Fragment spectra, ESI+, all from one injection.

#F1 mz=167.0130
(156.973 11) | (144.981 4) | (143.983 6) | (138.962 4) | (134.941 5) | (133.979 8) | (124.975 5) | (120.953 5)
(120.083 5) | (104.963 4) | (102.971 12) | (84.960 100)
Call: Reads as inorganic or metal-containing ion. RT 1.9 min.

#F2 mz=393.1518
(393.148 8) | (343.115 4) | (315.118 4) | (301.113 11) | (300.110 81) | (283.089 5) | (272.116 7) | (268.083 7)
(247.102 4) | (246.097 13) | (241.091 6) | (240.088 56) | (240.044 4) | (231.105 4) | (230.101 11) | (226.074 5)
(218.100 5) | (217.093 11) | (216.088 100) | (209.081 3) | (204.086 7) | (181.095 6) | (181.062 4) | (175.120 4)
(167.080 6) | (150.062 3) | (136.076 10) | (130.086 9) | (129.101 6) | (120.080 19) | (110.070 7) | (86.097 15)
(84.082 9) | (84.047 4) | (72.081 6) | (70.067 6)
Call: Tentatively COC(=O)NC(C(=O)OC)C(O)Cc1c(C)nc2n(C)c3nc[nH]c3c(=O)n12 (C16H20N6O6, [M+H]+). RT 3.6 min.
Possible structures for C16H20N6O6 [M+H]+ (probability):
  COC(=O)NC(C(=O)OC)C(O)Cc1c(C)nc2n(C)c3nc[nH]c3c(=O)n12, p=0.62
  COC(=O)NC(CC(O)c1c(C)nc2n(C)c3nc[nH]c3c(=O)n12)C(=O)OC (in silico), p=0.03
  something else, p=0.35
Peak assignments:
  393.148 = precursor
  343.115 = C15H15N6O4+ (loss of CH6O2)
  300.110 = C14H14N5O3+ (loss of C2H7NO3)
  268.083 = C13H10N5O2+
  246.097 = C10H16NO6+
  240.088 = C12H10N5O+
  216.088 = C10H10N5O+
  204.086 = C8H14NO5+
  136.076 = C8H10NO+
  130.086 = C6H12NO2+
  120.080 = C8H10N+
  86.097 = C5H12N+
  72.081 = C4H10N+

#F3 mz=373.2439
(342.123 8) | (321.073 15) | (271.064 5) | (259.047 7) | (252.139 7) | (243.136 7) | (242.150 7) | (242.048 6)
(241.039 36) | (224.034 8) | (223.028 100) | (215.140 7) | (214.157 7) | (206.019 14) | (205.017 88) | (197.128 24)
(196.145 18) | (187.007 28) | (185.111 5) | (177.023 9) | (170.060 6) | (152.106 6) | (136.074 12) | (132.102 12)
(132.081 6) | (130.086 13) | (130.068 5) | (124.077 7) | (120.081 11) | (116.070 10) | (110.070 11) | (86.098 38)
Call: The ion is C17H33N4O5+. This scan alone may not settle the call. RT 3.8 min.

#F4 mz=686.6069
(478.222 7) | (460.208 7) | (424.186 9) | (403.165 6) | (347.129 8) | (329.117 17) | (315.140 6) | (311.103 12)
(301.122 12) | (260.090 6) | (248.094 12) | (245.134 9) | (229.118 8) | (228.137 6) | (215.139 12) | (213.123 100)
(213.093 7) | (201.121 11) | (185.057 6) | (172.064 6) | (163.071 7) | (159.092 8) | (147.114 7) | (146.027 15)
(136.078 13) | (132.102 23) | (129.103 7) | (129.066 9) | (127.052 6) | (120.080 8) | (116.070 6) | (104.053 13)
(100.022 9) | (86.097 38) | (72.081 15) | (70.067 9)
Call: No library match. No formula scored well. Fragments with one fitting formula: 159.092 C10H11N2+, 129.066 C5H9N2O2+, 120.080 C8H10N+, 116.070 C5H10NO2+, 72.081 C4H10N+. RT 4.1 min.

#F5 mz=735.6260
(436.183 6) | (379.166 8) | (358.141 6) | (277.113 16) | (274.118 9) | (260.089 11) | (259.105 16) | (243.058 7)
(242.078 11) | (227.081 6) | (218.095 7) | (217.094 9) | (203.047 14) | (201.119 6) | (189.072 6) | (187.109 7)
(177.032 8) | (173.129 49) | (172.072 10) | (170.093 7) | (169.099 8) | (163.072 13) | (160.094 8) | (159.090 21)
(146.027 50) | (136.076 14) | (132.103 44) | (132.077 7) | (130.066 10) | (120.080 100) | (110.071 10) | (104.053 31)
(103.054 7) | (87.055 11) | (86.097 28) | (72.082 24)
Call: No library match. No formula scored well. Fragments with one fitting formula: 173.129 C8H17N2O2+, 172.072 C6H10N3O3+, 170.093 C7H12N3O2+, 136.076 C8H10NO+, 120.080 C8H10N+, 110.071 C5H8N3+, 103.054 C8H7+, 87.055 C3H7N2O+, 86.097 C5H12N+. Often a marker: 120.080 (phenylalanine immonium), 86.097 (leucine or isoleucine immonium); isomers are possible. RT 4.3 min.

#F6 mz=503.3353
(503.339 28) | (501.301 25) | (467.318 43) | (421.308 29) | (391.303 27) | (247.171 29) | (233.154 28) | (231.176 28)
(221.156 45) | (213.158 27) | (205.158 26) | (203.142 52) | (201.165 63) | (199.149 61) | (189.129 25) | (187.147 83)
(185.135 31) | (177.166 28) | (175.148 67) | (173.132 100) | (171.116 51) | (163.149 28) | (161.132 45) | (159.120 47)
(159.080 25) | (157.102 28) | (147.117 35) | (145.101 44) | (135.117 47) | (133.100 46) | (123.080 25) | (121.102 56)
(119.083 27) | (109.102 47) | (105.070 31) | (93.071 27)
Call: [M+H]+ of C30H46O6; probably ilexgeninA, CC1CCC2(C(=O)O)CCC3(C)C(=CCC4C5(C)CCC(O)C(C)(C(=O)O)C5CCC43C)C2C1(C)O or a near isomer. Class: Prenol lipids. RT 5.5 min.
Possible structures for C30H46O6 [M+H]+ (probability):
  ilexgeninA, CC1CCC2(C(=O)O)CCC3(C)C(=CCC4C5(C)CCC(O)C(C)(C(=O)O)C5CCC43C)C2C1(C)O, p=0.11
  16-Hydroxygypsogenic acid, CC1(C)CCC2(C(=O)O)C(O)CC3(C)C(=CCC4C5(C)CCC(O)C(C)(C(=O)O)C5CCC43C)C2C1, p=0.05
  something else, p=0.84
Peak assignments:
  503.339 = precursor
  233.154 = C15H21O2+
  205.158 = C14H21O+
  203.142 = C14H19O+
  201.165 = C15H21+
  187.147 = C14H19+
  175.148 = C13H19+
  173.132 = C13H17+
  171.116 = C13H15+
  163.149 = C12H19+
  161.132 = C12H17+
  159.080 = C11H11O+
  157.102 = C12H13+
  147.117 = C11H15+
  145.101 = C11H13+
  135.117 = C10H15+
  133.100 = C10H13+
  123.080 = C8H11O+
  109.102 = C8H13+
  105.070 = C8H9+

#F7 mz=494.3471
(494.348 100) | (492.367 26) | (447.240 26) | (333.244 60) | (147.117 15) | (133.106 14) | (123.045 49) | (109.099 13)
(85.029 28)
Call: Tentative composition C28H48NO6+. RT 6.0 min.

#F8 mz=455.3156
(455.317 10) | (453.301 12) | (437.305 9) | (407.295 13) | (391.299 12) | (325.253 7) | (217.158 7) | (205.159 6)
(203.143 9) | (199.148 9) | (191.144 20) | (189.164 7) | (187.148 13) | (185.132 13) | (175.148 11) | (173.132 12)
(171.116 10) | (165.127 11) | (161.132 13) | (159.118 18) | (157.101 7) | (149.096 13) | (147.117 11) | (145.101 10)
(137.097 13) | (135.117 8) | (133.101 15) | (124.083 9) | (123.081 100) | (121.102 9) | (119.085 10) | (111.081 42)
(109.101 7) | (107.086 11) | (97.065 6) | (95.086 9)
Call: Likely formula C29H42O4 ([M+H]+, ion C29H43O4+). RT 6.8 min.
Peak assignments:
  455.317 = precursor
  437.305 = C29H41O3+ (loss of H2O)
  407.295 = C28H39O2+ (loss of CH4O2)
  391.299 = C28H39O+ (loss of CH2O2 + H2O)
  325.253 = C23H33O+
  217.158 = C15H21O+
  205.159 = C14H21O+
  203.143 = C14H19O+
  199.148 = C15H19+
  191.144 = C13H19O+
  189.164 = C14H21+
  187.148 = C14H19+
  185.132 = C14H17+
  175.148 = C13H19+
  173.132 = C13H17+
  171.116 = C13H15+
  165.127 = C11H17O+
  161.132 = C12H17+
  159.118 = C12H15+
  157.101 = C12H13+
  149.096 = C10H13O+
  147.117 = C11H15+
  145.101 = C11H13+
  137.097 = C9H13O+
  135.117 = C10H15+
  133.101 = C10H13+
  123.081 = C8H11O+
  121.102 = C9H13+
  119.085 = C9H11+
  111.081 = C7H11O+
  109.101 = C8H13+
  107.086 = C8H11+
  97.065 = C6H9O+
  95.086 = C7H11+

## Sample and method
Species: Mus musculus
MS platform: maXis
Preparation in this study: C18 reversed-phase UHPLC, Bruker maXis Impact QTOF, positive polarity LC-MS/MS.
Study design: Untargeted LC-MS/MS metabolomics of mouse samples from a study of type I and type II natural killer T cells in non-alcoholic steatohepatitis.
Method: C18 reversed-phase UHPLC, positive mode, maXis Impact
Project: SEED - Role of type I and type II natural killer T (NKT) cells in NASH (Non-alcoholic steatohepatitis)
